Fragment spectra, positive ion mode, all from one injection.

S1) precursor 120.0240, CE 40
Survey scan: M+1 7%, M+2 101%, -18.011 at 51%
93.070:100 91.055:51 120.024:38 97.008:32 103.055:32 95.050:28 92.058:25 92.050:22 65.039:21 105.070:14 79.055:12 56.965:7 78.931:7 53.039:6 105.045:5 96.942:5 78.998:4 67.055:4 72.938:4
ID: No formula scored well. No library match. RT 13.5 min.

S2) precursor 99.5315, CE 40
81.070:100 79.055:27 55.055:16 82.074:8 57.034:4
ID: No formula scored well. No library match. The spectrum may be mixed. RT 13.6 min.

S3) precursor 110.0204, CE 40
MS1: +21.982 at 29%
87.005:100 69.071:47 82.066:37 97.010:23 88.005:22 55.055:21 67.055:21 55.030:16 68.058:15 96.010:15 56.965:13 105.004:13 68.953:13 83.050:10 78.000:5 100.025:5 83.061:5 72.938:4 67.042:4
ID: Reads as magnesium adduct ion (MgC2H4N3O+). This scan alone may not settle the call. Estimated probability 0.89. RT 13.5 min.

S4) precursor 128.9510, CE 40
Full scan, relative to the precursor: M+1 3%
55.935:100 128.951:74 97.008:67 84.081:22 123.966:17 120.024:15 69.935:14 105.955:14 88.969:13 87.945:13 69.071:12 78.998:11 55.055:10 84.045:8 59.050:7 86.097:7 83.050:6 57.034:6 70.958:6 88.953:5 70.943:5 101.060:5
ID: No formula scored well. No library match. RT 13.7 min.

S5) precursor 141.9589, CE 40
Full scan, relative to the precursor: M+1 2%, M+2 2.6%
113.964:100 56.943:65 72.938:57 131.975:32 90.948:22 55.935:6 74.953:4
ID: Likely inorganic or metal-containing ion. Estimated probability 0.80. RT 13.5 min.

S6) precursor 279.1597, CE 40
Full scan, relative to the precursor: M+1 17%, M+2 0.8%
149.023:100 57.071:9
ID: Tentatively Dibutyl phthalate, CCCCOC(=O)c1ccccc1C(=O)OCCCC or a related isomer (C16H22O4, [M+H]+). Likely class: Benzene and substituted derivatives. Estimated probability 0.54. RT 13.7 min.
Ranked candidates for C16H22O4 [M+H]+: Dibutyl phthalate, CCCCOC(=O)c1ccccc1C(=O)OCCCC: 0.54; Diisobutyl phthalate, CC(C)COC(=O)c1ccccc1C(=O)OCC(C)C: 0.09; other: 0.37
Assigned peaks: 149.023 C8H5O3+ loss of C8H18O; 57.071 C4H9+

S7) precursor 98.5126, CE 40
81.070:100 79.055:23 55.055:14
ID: No formula scored well. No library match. The spectrum may be mixed. RT 13.7 min.

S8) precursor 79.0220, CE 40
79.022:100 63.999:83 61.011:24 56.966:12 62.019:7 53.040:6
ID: Best ion formula, uncertain: C2H7OS+. Estimated probability 0.90. The spectrum may be mixed. RT 13.5 min.
Ranked candidates for C2H6OS [M+H]+: Dimethyl sulfoxide, C[S+](C)[O-]: 0.20; 2-Mercaptoethanol, OCCS: 0.04; other: 0.76
Assigned peaks: 79.022 C2H7OS+ precursor; 61.011 C2H5S+ loss of H2O

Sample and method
Species: Mus musculus
MS platform: ABI Sciex 5600 TripleTOF
Material: Feces
Treatment: ovariectomy plus saline injection
Sample: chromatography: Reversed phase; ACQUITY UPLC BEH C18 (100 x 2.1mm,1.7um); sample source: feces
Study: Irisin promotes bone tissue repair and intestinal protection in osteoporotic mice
